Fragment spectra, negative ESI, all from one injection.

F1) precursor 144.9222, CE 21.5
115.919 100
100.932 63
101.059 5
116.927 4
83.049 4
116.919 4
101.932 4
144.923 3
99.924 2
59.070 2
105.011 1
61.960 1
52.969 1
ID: Likely inorganic or metal-containing ion. tR 17.2 min.

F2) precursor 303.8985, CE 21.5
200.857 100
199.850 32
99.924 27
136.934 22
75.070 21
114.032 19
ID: Likely inorganic or metal-containing ion. tR 17.2 min.

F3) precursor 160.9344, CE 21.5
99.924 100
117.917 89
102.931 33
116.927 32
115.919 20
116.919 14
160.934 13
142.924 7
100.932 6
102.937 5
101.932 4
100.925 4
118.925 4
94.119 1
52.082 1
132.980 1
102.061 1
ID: Likely inorganic or metal-containing ion. The spectrum may be mixed. tR 17.2 min.

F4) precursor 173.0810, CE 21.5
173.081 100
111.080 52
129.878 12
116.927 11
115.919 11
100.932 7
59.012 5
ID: Likely inorganic or metal-containing ion. This scan alone may not settle the call. tR 17.2 min.

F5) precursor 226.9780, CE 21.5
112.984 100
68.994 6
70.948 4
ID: Likely inorganic or metal-containing ion. This scan alone may not settle the call. tR 17.2 min.

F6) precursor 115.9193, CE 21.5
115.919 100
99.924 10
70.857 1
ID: Likely inorganic or metal-containing ion. This scan alone may not settle the call. tR 17.2 min.

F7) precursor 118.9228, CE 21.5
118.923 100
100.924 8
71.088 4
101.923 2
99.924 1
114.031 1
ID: Likely inorganic or metal-containing ion. tR 17.2 min.

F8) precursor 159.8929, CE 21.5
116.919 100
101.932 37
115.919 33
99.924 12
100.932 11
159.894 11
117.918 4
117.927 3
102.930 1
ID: Likely inorganic or metal-containing ion. The spectrum may be mixed. tR 17.2 min.

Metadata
Organism: Solanum lycopersicum
Instrument: Thermo Q Exactive Plus Orbitrap
Extract: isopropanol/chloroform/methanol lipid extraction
Method: C30 reversed phase, negative mode
Treatment: control (no waterlogging)
Strain: Moneymaker
Material: roots
This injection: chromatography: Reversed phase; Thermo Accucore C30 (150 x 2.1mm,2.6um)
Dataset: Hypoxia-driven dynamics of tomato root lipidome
